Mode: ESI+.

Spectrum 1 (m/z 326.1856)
123.0935 191 C7H11N2+
124.1010 329
130.0656 999 C9H8N+
139.1239 405 C8H15N2+
144.0793 210
146.0612 661 C9H8NO+
147.0670 190
170.0602 180 C11H8NO+
188.0708 330 C11H10NO2+
197.1010 230
Identity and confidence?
Tentative composition C19H24N3O2+. Confidence 0.60. Retention time: 91 s.

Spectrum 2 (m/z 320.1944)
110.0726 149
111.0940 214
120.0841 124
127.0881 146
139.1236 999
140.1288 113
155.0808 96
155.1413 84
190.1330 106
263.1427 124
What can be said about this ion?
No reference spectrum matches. Formula: undetermined. Fragments with one fitting formula: 139.1236 C8H15N2+, 127.0881 C6H11N2O+. Retention time: 146 s.

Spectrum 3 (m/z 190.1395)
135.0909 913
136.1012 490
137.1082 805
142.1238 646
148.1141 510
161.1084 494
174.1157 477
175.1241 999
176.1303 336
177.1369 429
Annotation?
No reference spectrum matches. Formula: undetermined. Retention time: 151 s.

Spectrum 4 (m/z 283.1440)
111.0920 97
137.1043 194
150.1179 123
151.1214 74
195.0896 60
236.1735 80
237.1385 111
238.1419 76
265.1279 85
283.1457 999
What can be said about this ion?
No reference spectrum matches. Formula: undetermined. Losses from the precursor: CH2O2 to 237.1385. Fragments with one fitting formula: 111.0920 C6H11N2+. Retention time: 162 s.

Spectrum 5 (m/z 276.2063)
137.1078 479 C8H13N2+
138.1124 110
149.1084 150 C9H13N2+
161.1096 144
163.1230 999 C10H15N2+
164.1284 141
175.1219 102 C11H15N2+
189.1391 239 C12H17N2+
191.1515 269
276.2068 610 C16H26N3O+ precursor
Best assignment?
Tentative composition C16H26N3O+. Confidence 0.75. Retention time: 178 s.

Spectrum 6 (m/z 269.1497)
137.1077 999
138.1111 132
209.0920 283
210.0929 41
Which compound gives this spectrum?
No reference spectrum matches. Tentative formulas, best first: C13H21N2O4+ 0.31. Losses from the precursor: C5H8O4 to 137.1077. Fragments with one fitting formula: 137.1077 C8H13N2+. Retention time: 185 s.

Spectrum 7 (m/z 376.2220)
110.0758 113
120.0822 243 C8H10N+
124.1060 121
137.1078 140 C8H13N2+
138.1169 182
167.1502 114
183.1479 199
257.1274 165 C15H17N2O2+
263.1402 999 C14H19N2O3+
264.1440 117
Annotation?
Tentative composition C20H30N3O4+. Confidence 0.50. Retention time: 196 s.
Candidates for C20H29N3O4 [M+H]+, with the chance of each: Ile-Pro-Phe, CCC(C)C(N)C(=O)N1CCCC1C(=O)NC(Cc1ccccc1)C(=O)O: 0.20 | Leu-Pro-Phe, CC(C)CC(N)C(=O)N1CCCC1C(=O)NC(Cc1ccccc1)C(=O)O: 0.06 | Phe-Pro-Ile, CCC(C)C(NC(=O)C1CCCN1C(=O)C(N)Cc1ccccc1)C(=O)O: 0.05 | other: 0.69

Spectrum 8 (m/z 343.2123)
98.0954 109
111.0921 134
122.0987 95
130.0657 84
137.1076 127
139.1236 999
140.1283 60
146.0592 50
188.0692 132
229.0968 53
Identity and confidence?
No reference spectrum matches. Tentative formulas, best first: C19H27N4O2+ 0.31. Fragments with one fitting formula: 139.1236 C8H15N2+, 137.1076 C8H13N2+, 130.0657 C9H8N+, 111.0921 C6H11N2+, 98.0954 C6H12N+. Retention time: 197 s.

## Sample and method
Sample origin: Bacillus subtilis
Mass spectrometer: maXis
Strain: EA-CB0015
Genotype: morphotype S
Title: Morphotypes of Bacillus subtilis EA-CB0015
